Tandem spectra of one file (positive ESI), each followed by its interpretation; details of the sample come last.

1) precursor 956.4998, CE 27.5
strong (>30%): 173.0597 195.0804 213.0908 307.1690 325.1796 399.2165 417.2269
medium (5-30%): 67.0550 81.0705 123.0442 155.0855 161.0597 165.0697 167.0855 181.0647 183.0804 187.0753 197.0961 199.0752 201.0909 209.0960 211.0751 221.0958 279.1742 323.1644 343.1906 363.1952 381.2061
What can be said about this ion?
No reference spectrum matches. No formula scored well. Fragments with one fitting formula: 155.0855 C12H11+, 123.0442 C7H7O2+, 81.0705 C6H9+.

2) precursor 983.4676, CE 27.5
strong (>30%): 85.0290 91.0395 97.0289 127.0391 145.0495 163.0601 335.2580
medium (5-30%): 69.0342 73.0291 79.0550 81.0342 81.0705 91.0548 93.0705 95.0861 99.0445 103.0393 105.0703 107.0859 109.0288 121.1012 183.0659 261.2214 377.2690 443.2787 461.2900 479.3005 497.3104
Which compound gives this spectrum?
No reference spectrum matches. No formula scored well. Fragments with one fitting formula: 127.0391 C6H7O3+, 121.1012 C9H13+, 109.0288 C6H5O2+, 107.0859 C8H11+, 105.0703 C8H9+, 103.0393 C4H7O3+, 99.0445 C5H7O2+, 97.0289 C5H5O2+, 95.0861 C7H11+, 93.0705 C7H9+, 91.0548 C7H7+, 91.0395 C3H7O3+, 85.0290 C4H5O2+, 81.0705 C6H9+, 81.0342 C5H5O+, 73.0291 C3H5O2+.

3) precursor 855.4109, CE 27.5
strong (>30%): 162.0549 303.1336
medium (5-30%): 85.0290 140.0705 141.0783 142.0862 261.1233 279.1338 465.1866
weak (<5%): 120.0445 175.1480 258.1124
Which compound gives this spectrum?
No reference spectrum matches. No formula scored well. Fragments with one fitting formula: 142.0862 C7H12NO2+, 140.0705 C7H10NO2+, 85.0290 C4H5O2+.

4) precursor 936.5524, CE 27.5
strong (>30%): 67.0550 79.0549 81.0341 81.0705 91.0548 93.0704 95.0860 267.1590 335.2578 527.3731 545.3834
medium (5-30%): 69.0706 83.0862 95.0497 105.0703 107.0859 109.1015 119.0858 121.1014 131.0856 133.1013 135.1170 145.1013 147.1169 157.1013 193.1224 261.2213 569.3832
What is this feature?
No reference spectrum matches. No formula scored well. Fragments with one fitting formula: 157.1013 C12H13+, 147.1169 C11H15+, 145.1013 C11H13+, 135.1170 C10H15+, 133.1013 C10H13+, 131.0856 C10H11+, 121.1014 C9H13+, 119.0858 C9H11+, 109.1015 C8H13+, 107.0859 C8H11+, 105.0703 C8H9+, 95.0860 C7H11+, 95.0497 C6H7O+, 93.0704 C7H9+, 91.0548 C7H7+, 83.0862 C6H11+, 81.0705 C6H9+, 81.0341 C5H5O+, 79.0549 C6H7+.

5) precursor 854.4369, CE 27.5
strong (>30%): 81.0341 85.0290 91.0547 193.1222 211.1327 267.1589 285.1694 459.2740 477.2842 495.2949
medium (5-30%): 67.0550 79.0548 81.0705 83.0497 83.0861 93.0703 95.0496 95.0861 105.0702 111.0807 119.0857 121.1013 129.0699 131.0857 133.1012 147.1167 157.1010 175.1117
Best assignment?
Ion formula probably C39H68NO19+.
Peak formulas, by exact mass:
67.0550 C5H7+
79.0548 C6H7+
81.0341 C5H5O+
81.0705 C6H9+
83.0497 C5H7O+
83.0861 C6H11+
85.0290 C4H5O2+
91.0547 C7H7+
93.0703 C7H9+
95.0496 C6H7O+
95.0861 C7H11+
105.0702 C8H9+
111.0807 C7H11O+
119.0857 C9H11+
121.1013 C9H13+
129.0699 C10H9+
131.0857 C10H11+
133.1012 C10H13+
147.1167 C11H15+
157.1010 C12H13+
175.1117 C12H15O+
193.1222 C12H17O2+
211.1327 C12H19O3+
267.1589 C15H23O4+
285.1694 C15H25O5+
459.2740 C27H39O6+
477.2842 C27H41O7+
495.2949 C27H43O8+

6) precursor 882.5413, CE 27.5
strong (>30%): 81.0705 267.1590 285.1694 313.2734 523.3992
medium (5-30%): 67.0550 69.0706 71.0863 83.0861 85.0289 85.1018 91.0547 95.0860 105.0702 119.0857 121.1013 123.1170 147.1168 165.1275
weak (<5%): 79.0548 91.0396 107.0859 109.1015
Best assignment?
Ion C43H80NO17+, likely [M+NH4]+ of C43H76O17; structure open.
Peak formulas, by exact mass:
67.0550 C5H7+
69.0706 C5H9+
71.0863 C5H11+
79.0548 C6H7+
81.0705 C6H9+
83.0861 C6H11+
85.0289 C4H5O2+
85.1018 C6H13+
91.0396 C3H7O3+
91.0547 C7H7+
95.0860 C7H11+
105.0702 C8H9+
107.0859 C8H11+
109.1015 C8H13+
119.0857 C9H11+
121.1013 C9H13+
123.1170 C9H15+
147.1168 C11H15+
165.1275 C11H17O+
267.1590 C15H23O4+
285.1694 C15H25O5+
313.2734 C19H37O3+
523.3992 C31H55O6+

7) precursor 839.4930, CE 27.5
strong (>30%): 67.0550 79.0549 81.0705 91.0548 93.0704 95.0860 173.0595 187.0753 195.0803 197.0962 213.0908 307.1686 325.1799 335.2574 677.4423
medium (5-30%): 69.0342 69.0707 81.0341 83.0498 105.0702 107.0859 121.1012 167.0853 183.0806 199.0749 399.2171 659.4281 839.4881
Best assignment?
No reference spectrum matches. No formula scored well. Mass differences fit C6H10O5 to 677.4423. Fragments with one fitting formula: 121.1012 C9H13+, 107.0859 C8H11+, 105.0702 C8H9+, 95.0860 C7H11+, 93.0704 C7H9+, 91.0548 C7H7+, 83.0498 C5H7O+, 81.0705 C6H9+, 81.0341 C5H5O+, 79.0549 C6H7+.

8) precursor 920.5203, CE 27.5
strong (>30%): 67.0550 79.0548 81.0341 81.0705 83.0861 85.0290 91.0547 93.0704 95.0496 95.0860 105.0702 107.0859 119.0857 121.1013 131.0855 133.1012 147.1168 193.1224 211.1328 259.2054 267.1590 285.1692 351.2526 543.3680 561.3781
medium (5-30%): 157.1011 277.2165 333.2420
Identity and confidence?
Ion C45H78NO18+, likely [M+NH4]+ of C45H74O18; structure open.
Peak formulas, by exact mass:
67.0550 C5H7+
79.0548 C6H7+
81.0341 C5H5O+
81.0705 C6H9+
83.0861 C6H11+
85.0290 C4H5O2+
91.0547 C7H7+
93.0704 C7H9+
95.0496 C6H7O+
95.0860 C7H11+
105.0702 C8H9+
107.0859 C8H11+
119.0857 C9H11+
121.1013 C9H13+
131.0855 C10H11+
133.1012 C10H13+
147.1168 C11H15+
157.1011 C12H13+
193.1224 C12H17O2+
211.1328 C12H19O3+
259.2054 C18H27O+
267.1590 C15H23O4+
277.2165 C18H29O2+
285.1692 C15H25O5+
333.2420 C21H33O3+
351.2526 C21H35O4+
543.3680 C33H51O6+
561.3781 C33H53O7+

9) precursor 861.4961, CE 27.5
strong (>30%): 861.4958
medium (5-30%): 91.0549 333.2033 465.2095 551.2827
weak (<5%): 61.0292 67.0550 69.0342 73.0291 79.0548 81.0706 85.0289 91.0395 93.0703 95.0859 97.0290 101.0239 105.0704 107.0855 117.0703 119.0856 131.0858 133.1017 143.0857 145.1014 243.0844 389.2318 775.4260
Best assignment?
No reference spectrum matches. No formula scored well. Fragments with one fitting formula: 145.1014 C11H13+, 143.0857 C11H11+, 133.1017 C10H13+, 131.0858 C10H11+, 119.0856 C9H11+, 117.0703 C9H9+, 107.0855 C8H11+, 105.0704 C8H9+, 101.0239 C4H5O3+, 97.0290 C5H5O2+, 95.0859 C7H11+, 93.0703 C7H9+, 91.0549 C7H7+, 91.0395 C3H7O3+, 85.0289 C4H5O2+, 81.0706 C6H9+, 79.0548 C6H7+, 73.0291 C3H5O2+, 69.0342 C4H5O+.

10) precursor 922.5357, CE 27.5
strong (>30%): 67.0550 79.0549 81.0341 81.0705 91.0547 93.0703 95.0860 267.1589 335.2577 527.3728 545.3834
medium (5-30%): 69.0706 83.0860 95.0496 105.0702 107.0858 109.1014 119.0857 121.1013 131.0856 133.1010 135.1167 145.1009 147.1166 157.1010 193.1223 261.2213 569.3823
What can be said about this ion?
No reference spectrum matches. No formula scored well. Fragments with one fitting formula: 157.1010 C12H13+, 147.1166 C11H15+, 145.1009 C11H13+, 135.1167 C10H15+, 133.1010 C10H13+, 131.0856 C10H11+, 121.1013 C9H13+, 119.0857 C9H11+, 109.1014 C8H13+, 107.0858 C8H11+, 105.0702 C8H9+, 95.0860 C7H11+, 95.0496 C6H7O+, 93.0703 C7H9+, 91.0547 C7H7+, 83.0860 C6H11+, 81.0705 C6H9+, 81.0341 C5H5O+, 79.0549 C6H7+.

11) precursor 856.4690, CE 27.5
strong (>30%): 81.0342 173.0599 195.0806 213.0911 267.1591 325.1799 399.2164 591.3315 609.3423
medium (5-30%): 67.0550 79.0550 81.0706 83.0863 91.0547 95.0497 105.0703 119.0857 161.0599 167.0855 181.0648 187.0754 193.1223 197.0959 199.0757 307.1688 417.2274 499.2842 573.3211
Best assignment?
Ion formula probably C43H70NO16+.
Peak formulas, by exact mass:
67.0550 C5H7+
79.0550 C6H7+
81.0342 C5H5O+
81.0706 C6H9+
83.0863 C6H11+
91.0547 C7H7+
95.0497 C6H7O+
105.0703 C8H9+
119.0857 C9H11+
161.0599 C10H9O2+
167.0855 C13H11+
173.0599 C11H9O2+
181.0648 C13H9O+
187.0754 C12H11O2+
193.1223 C12H17O2+
195.0806 C14H11O+
197.0959 C14H13O+
199.0757 C13H11O2+
213.0911 C14H13O2+
267.1591 C15H23O4+
307.1688 C21H23O2+
325.1799 C21H25O3+
399.2164 C24H31O5+
417.2274 C24H33O6+

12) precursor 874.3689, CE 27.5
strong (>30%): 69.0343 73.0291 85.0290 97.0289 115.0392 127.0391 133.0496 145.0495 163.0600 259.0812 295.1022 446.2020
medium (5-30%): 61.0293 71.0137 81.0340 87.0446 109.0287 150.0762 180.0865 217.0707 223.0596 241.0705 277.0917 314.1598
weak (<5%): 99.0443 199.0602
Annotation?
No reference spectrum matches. No formula scored well. Fragments with one fitting formula: 127.0391 C6H7O3+, 115.0392 C5H7O3+, 109.0287 C6H5O2+, 97.0289 C5H5O2+, 87.0446 C4H7O2+, 85.0290 C4H5O2+, 81.0340 C5H5O+.

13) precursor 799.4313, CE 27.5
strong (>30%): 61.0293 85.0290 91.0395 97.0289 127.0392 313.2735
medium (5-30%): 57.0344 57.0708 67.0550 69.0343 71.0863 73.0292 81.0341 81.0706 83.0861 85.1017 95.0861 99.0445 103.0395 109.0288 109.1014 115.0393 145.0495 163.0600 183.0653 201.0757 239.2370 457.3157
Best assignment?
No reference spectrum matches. No formula scored well. Fragments with one fitting formula: 127.0392 C6H7O3+, 115.0393 C5H7O3+, 109.1014 C8H13+, 109.0288 C6H5O2+, 103.0395 C4H7O3+, 99.0445 C5H7O2+, 97.0289 C5H5O2+, 95.0861 C7H11+, 91.0395 C3H7O3+, 85.1017 C6H13+, 85.0290 C4H5O2+, 83.0861 C6H11+, 81.0706 C6H9+, 81.0341 C5H5O+.

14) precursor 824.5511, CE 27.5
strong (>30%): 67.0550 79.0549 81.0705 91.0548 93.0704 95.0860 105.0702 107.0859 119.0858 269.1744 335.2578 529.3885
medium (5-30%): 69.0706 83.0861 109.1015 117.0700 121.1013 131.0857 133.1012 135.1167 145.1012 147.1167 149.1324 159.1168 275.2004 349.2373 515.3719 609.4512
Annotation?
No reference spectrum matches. No formula scored well. Fragments with one fitting formula: 159.1168 C12H15+, 149.1324 C11H17+, 147.1167 C11H15+, 145.1012 C11H13+, 135.1167 C10H15+, 133.1012 C10H13+, 131.0857 C10H11+, 121.1013 C9H13+, 119.0858 C9H11+, 117.0700 C9H9+, 109.1015 C8H13+, 107.0859 C8H11+, 105.0702 C8H9+, 95.0860 C7H11+, 93.0704 C7H9+, 91.0548 C7H7+, 83.0861 C6H11+, 81.0705 C6H9+, 79.0549 C6H7+.

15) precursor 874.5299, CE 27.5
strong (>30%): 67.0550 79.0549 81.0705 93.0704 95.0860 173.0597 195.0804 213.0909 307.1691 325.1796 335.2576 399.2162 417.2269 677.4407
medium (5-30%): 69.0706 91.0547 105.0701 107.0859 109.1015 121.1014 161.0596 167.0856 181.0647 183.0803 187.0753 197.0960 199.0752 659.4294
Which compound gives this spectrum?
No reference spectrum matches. No formula scored well. Fragments with one fitting formula: 121.1014 C9H13+, 109.1015 C8H13+, 107.0859 C8H11+, 105.0701 C8H9+, 95.0860 C7H11+, 93.0704 C7H9+, 91.0547 C7H7+, 81.0705 C6H9+, 79.0549 C6H7+.

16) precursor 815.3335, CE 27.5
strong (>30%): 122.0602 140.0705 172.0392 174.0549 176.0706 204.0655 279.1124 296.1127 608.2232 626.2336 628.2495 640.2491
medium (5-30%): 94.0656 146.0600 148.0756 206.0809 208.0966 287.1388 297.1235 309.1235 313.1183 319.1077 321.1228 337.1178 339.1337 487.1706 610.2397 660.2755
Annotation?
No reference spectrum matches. No formula scored well. Fragments with one fitting formula: 140.0705 C7H10NO2+, 122.0602 C7H8NO+, 94.0656 C6H8N+.

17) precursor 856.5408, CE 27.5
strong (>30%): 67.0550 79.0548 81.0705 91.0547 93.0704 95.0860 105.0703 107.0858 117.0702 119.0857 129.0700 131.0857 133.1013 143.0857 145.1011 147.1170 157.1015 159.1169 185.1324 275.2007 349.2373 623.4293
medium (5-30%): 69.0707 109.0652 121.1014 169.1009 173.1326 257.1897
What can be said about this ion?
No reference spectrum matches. No formula scored well. Fragments with one fitting formula: 173.1326 C13H17+, 169.1009 C13H13+, 159.1169 C12H15+, 157.1015 C12H13+, 147.1170 C11H15+, 145.1011 C11H13+, 143.0857 C11H11+, 133.1013 C10H13+, 131.0857 C10H11+, 129.0700 C10H9+, 121.1014 C9H13+, 119.0857 C9H11+, 117.0702 C9H9+, 109.0652 C7H9O+, 107.0858 C8H11+, 105.0703 C8H9+, 95.0860 C7H11+, 93.0704 C7H9+, 91.0547 C7H7+, 81.0705 C6H9+, 79.0548 C6H7+.

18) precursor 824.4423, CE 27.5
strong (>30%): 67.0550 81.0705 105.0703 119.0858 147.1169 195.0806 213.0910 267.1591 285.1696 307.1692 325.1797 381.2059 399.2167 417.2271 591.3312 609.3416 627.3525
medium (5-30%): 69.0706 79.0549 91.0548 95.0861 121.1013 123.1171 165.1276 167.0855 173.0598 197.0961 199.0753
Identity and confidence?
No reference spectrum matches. No formula scored well. Fragments with one fitting formula: 165.1276 C11H17O+, 147.1169 C11H15+, 123.1171 C9H15+, 121.1013 C9H13+, 119.0858 C9H11+, 105.0703 C8H9+, 95.0861 C7H11+, 91.0548 C7H7+, 81.0705 C6H9+, 79.0549 C6H7+.

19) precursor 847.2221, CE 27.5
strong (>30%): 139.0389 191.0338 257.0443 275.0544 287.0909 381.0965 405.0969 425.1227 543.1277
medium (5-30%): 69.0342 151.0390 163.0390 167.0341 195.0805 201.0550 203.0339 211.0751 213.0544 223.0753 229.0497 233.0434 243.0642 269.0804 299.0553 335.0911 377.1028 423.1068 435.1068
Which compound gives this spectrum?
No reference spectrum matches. No formula scored well. Fragments with one fitting formula: 139.0389 C7H7O3+, 69.0342 C4H5O+.

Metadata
Source given for the study: Lespedeza thunbergii subsp. Formosa
Instrument: Q Exactive
Project: Reference metabolome of Lespedeza thunbergii subsp. Formosa, several tissues, redundant spectra removed
